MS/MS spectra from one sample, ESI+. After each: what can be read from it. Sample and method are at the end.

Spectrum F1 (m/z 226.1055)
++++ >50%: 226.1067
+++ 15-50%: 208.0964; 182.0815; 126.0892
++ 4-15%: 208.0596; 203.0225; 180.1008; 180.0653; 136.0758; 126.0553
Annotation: Neutral losses: H2O to 208.0964, CH2O2 to 180.1008. Fragment formulas: 180.1008 C8H15NNaO2+, 136.0758 C8H10NO+, 126.0892 C5H13NNaO+, 126.0553 C6H8NO2+. Tentative composition C9H17NNaO4+. tR 92 s.

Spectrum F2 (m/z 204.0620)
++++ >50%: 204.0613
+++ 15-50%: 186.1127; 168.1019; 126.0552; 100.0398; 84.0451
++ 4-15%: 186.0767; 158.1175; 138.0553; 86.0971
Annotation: By mass alone: 138.0553 C7H8NO2+, 126.0552 C6H8NO2+, 100.0398 C4H6NO2+, 84.0451 C4H6NO+. Commonly read as 84.0451 (glutamate or glutamine fragment), though other structures fit. No confident formula. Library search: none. tR 105 s.

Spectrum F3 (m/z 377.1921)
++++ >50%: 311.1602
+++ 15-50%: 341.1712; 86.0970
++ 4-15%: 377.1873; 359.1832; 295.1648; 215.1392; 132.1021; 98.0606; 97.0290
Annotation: Neutral losses: 2 H2O to 341.1712. Fragment formulas: 341.1712 C16H25N2O6+, 311.1602 C15H23N2O5+, 86.0970 C5H12N+. Tentative composition C16H29N2O8+. tR 103 s.

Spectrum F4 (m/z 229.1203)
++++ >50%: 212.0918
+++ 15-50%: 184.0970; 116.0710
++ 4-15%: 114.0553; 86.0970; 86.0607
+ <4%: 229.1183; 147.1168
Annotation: By mass alone: 116.0710 C5H10NO2+, 114.0553 C5H8NO2+, 86.0607 C4H8NO+. No confident formula. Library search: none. tR 92 s.

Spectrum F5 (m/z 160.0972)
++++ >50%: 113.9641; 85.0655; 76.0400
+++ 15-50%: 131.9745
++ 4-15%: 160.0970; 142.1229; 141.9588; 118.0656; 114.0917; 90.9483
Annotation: Neutral losses: C2H5NO2 to 85.0655. Likely formula C7H13NO3 ([M+H]+, ion C7H14NO3+). Much of the strong signal is not assigned to this ion. tR 108 s.

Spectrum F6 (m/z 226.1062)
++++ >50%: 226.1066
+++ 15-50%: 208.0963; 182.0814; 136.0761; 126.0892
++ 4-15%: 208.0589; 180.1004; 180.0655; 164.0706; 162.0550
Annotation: Neutral losses: H2O to 208.0963, CH2O2 to 180.1004, C2H6O to 180.0655. Fragments: 136.0761 C8H10NO+, 126.0892 C5H13NNaO+. Tentative composition C9H17NNaO4+. tR 97 s.

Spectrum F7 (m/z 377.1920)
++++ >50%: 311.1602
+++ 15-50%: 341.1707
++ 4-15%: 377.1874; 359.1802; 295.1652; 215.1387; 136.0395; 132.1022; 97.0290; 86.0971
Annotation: Neutral losses: 2 H2O to 341.1707. Main product ions: 341.1707 C16H25N2O6+, 311.1602 C15H23N2O5+, 132.1022 C6H14NO2+. Tentative composition C16H29N2O8+. tR 92 s.

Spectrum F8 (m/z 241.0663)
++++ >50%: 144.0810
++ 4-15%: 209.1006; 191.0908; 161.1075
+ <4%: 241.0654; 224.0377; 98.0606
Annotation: By mass alone: 161.1075 C10H13N2+, 144.0810 C10H10N+. No confident formula. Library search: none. tR 103 s.

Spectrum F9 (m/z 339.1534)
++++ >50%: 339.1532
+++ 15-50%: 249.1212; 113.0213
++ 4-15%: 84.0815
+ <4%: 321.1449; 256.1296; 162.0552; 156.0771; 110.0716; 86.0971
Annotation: By mass alone: 156.0771 C6H10N3O2+, 86.0971 C5H12N+, 84.0815 C5H10N+. Commonly read as 84.0815 (lysine or pipecolate immonium), though other structures fit. No confident formula. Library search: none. tR 98 s.

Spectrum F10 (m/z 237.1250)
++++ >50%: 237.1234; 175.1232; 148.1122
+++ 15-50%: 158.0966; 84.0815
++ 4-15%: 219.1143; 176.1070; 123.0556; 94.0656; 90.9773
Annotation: Main product ions: 175.1232 C11H15N2+, 158.0966 C11H12N+, 148.1122 C10H14N+, 123.0556 C6H7N2O+, 94.0656 C6H8N+, 84.0815 C5H10N+. Composition C12H17N2O3+; not identified further. tR 104 s.
Ranked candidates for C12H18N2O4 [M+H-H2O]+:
  pyrraline, NC(CCCCn1c(C=O)ccc1CO)C(=O)O 0.25
  none of these 0.75

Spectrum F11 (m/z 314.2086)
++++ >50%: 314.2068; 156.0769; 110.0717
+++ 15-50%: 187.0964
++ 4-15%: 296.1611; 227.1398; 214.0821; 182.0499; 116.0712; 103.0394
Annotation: Tentative composition C15H28N3O4+. This spectrum alone may not be enough to confirm it. tR 92 s.

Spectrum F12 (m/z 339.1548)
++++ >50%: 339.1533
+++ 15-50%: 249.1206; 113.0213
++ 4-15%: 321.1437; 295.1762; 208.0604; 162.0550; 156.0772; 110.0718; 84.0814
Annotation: Neutral losses: H2O to 321.1437. By mass alone: 84.0814 C5H10N+. Commonly read as 84.0814 (lysine or pipecolate immonium), though other structures fit. No confident formula. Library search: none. tR 93 s.

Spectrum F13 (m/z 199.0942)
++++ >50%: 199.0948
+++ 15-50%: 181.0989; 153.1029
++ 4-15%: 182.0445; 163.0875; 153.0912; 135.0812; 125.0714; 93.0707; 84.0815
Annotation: By mass alone: 153.1029 C8H13N2O+, 125.0714 C6H9N2O+. No confident formula. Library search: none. tR 94 s.

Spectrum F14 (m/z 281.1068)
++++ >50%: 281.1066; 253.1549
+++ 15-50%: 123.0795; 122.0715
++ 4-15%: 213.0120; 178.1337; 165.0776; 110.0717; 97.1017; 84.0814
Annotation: Tentative composition C12H17N4O2S+. A better scan would help confirm this. tR 107 s.

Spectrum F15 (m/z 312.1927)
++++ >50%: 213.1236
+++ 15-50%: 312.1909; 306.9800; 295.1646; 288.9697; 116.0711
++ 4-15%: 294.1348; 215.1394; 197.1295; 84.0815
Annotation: Assigned ions: 213.1236 C10H17N2O3+, 116.0711 C5H10NO2+. [M+H]+ of C15H25N3O4; probably Val-pro-pro, CC(C)C(N)C(=O)N1CCCC1C(=O)N1CCCC1C(=O)O or a near isomer. tR 104 s.
Ranked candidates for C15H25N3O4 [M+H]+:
  Val-pro-pro, CC(C)C(N)C(=O)N1CCCC1C(=O)N1CCCC1C(=O)O 0.33
  NCCCCC(=O)N1CCCC1C(=O)N1CCCC1C(=O)O (in silico) 0.04
  none of these 0.63

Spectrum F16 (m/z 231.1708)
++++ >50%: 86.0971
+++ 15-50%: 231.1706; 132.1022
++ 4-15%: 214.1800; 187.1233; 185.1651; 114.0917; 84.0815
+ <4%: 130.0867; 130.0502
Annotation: Main product ions: 185.1651 C10H21N2O+, 132.1022 C6H14NO2+, 86.0971 C5H12N+, 84.0815 C5H10N+. [M+H]+ of C11H22N2O3; a weak lead is H-Ile-Val-OH, CCC(C)C(N)C(=O)NC(C(=O)O)C(C)C or something close to it. tR 111 s.
Ranked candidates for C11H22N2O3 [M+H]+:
  H-Ile-Val-OH, CCC(C)C(N)C(=O)NC(C(=O)O)C(C)C 0.49
  Leucylvaline, CC(C)CC(N)C(=O)NC(C(=O)O)C(C)C 0.06
  none of these 0.45

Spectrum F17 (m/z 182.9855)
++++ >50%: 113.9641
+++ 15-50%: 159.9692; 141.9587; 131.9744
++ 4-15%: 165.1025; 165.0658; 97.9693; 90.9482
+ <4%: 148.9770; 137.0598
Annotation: Likely inorganic or metal-containing ion. A better scan would help confirm this. tR 90 s.

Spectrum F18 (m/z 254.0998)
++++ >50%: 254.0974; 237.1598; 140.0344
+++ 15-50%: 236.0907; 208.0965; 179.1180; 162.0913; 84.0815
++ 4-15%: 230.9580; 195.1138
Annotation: Neutral losses: H2O to 236.0907. By mass alone: 84.0815 C5H10N+. Commonly read as 84.0815 (lysine or pipecolate immonium), though other structures fit. No confident formula. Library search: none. tR 93 s.

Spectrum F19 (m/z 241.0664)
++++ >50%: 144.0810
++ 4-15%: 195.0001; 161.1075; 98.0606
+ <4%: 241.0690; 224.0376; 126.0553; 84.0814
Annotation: By mass alone: 98.0606 C5H8NO+. No confident formula. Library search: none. tR 109 s.

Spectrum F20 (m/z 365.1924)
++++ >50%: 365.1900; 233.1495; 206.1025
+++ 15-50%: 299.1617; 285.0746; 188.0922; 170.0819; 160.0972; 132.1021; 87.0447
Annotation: Neutral losses: C5H8O4 to 233.1495. Tentative formulas, best first: C15H29N2O8+, score 0.83. Top candidate: [M+H]+ of C15H28N2O8. Assuming C15H29N2O8+: assigned ions: 299.1617 C14H23N2O5+, 233.1495 C10H21N2O4+, 206.1025 C8H16NO5+, 188.0922 C8H14NO4+, 132.1021 C6H14NO2+, 87.0447 C4H7O2+. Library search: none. tR 97 s.

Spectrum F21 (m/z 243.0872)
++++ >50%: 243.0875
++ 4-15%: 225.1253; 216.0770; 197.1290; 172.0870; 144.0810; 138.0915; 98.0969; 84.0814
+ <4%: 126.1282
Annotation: Neutral losses: HCN to 216.0770. Main product ions: 216.0770 C11H10N3O2+, 172.0870 C10H10N3+, 144.0810 C10H10N+. Tentative composition C12H11N4O2+. tR 100 s.

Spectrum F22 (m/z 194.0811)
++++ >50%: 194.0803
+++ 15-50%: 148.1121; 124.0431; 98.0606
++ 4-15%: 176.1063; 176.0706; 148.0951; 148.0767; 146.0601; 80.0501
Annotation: Neutral losses: H2O to 176.0706, CH2O2 to 148.0767. Assigned ions: 148.0767 C9H10NO+, 146.0601 C9H8NO+, 98.0606 C5H8NO+, 80.0501 C5H6N+. Likely formula C10H11NO3 ([M+H]+, ion C10H12NO3+). tR 89 s.

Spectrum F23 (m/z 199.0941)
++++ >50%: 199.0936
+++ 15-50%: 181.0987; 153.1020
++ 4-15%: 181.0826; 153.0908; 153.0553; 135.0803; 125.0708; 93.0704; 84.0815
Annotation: By mass alone: 153.0553 C8H9O3+. No confident formula. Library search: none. tR 102 s.

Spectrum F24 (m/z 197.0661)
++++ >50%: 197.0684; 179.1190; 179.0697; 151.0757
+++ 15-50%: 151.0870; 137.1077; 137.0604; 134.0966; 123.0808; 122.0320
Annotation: No confident formula. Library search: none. tR 96 s.

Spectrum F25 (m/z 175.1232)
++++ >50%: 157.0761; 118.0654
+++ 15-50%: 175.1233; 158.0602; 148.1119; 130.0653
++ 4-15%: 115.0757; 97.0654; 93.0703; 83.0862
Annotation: Neutral losses: HCN to 148.1119, C2H7N to 130.0653. Peaks explained: 130.0653 C9H8N+, 118.0654 C8H8N+. Tentative composition C11H15N2+. Possibly formed in the source. tR 110 s.

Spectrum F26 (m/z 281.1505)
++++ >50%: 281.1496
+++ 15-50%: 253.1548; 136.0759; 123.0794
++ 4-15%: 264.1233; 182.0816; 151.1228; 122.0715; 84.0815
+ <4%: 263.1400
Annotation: Neutral losses: NH3 to 264.1233, H2O to 263.1400. Peaks explained: 264.1233 C14H18NO4+, 253.1548 C13H21N2O3+, 182.0816 C9H12NO3+, 151.1228 C9H15N2+, 136.0759 C8H10NO+, 84.0815 C5H10N+. Likely formula C14H20N2O4 ([M+H]+, ion C14H21N2O4+). tR 91 s.
Ranked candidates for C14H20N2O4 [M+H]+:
  2-(5-aminopentanoylamino)-3-(4-hydroxyphenyl)propanoic acid, NCCCCC(=O)NC(Cc1ccc(O)cc1)C(=O)O 0.11
  6-amino-2-[[carboxy(phenyl)methyl]amino]hexanoic acid, NCCCCC(NC(C(=O)O)c1ccccc1)C(=O)O 0.07
  none of these 0.82

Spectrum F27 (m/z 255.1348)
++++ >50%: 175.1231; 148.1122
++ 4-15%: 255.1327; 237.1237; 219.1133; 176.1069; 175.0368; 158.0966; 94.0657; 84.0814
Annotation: Neutral losses: H2O to 237.1237, 2 H2O to 219.1133. Fragments: 237.1237 C12H17N2O3+, 219.1133 C12H15N2O2+, 175.1231 C11H15N2+, 158.0966 C11H12N+, 148.1122 C10H14N+, 84.0814 C5H10N+. Tentatively pyrraline, NC(CCCCn1c(C=O)ccc1CO)C(=O)O (C12H18N2O4, [M+H]+). tR 99 s.
Ranked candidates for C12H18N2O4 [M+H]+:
  pyrraline, NC(CCCCn1c(C=O)ccc1CO)C(=O)O 0.69
  NC(CCCCc1cc(CO)[nH]c1C=O)C(=O)O 0.04
  none of these 0.27

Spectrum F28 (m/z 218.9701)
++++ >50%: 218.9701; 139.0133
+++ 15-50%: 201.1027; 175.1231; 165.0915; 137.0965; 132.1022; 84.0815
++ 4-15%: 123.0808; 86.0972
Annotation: Neutral losses: SO3 to 139.0133. By mass alone: 139.0133 C5H3N2O3+. No confident formula. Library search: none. tR 93 s.

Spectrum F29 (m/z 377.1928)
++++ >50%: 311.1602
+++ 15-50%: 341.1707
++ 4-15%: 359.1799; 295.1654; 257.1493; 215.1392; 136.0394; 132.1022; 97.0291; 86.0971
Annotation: Fragment formulas: 341.1707 C16H25N2O6+, 311.1602 C15H23N2O5+. Tentative composition C16H29N2O8+. Class: Carboxylic acids and derivatives. tR 98 s.

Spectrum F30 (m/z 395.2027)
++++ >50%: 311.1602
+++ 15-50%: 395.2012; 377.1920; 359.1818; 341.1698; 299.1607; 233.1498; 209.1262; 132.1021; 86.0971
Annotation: Neutral losses: H2O to 377.1920, 2 H2O to 359.1818, C6H10O5 to 233.1498. Peaks explained: 377.1920 C16H29N2O8+, 359.1818 C16H27N2O7+, 341.1698 C16H25N2O6+, 311.1602 C15H23N2O5+, 233.1498 C10H21N2O4+, 132.1021 C6H14NO2+. Likely formula C16H30N2O9 ([M+H]+, ion C16H31N2O9+). Class: Carboxylic acids and derivatives. tR 112 s.

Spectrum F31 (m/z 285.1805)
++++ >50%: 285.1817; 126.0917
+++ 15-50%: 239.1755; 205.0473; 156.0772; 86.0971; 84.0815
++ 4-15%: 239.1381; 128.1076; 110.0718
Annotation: Neutral losses: CH2O2 to 239.1755, C2H6O to 239.1381. Likely formula C14H24N2O4 ([M+H]+, ion C14H25N2O4+). A better scan would help confirm this. tR 105 s.

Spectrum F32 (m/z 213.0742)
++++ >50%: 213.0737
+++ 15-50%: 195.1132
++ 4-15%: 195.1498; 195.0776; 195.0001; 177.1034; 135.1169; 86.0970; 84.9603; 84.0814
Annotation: No confident formula. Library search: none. tR 105 s.

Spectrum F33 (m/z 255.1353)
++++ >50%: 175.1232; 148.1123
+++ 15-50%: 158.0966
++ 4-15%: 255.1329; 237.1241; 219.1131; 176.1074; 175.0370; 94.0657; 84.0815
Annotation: Neutral losses: H2O to 237.1241. Tentatively pyrraline, NC(CCCCn1c(C=O)ccc1CO)C(=O)O (C12H18N2O4, [M+H]+). tR 105 s.
Ranked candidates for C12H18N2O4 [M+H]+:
  pyrraline, NC(CCCCn1c(C=O)ccc1CO)C(=O)O 0.70
  NC(CCCCc1cc(CO)[nH]c1C=O)C(=O)O 0.04
  none of these 0.26

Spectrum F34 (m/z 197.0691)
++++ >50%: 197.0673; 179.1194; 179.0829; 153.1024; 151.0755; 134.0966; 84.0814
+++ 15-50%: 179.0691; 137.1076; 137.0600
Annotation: Composition C10H10N2NaO+; not identified further. Another ion of the same compound would help confirm this. tR 109 s.

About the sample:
Sample origin: Mus musculus
Acquired on: Q Exactive
Preparation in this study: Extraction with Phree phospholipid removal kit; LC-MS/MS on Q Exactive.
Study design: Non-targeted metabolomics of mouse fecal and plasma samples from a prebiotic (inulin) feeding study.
Sample: treatment: inulin prebiotic; material: feces; extract: Phree phospholipid removal kit
Study: Plasma and Fecal Samples
Tags: metabolomics, plasma
MassIVE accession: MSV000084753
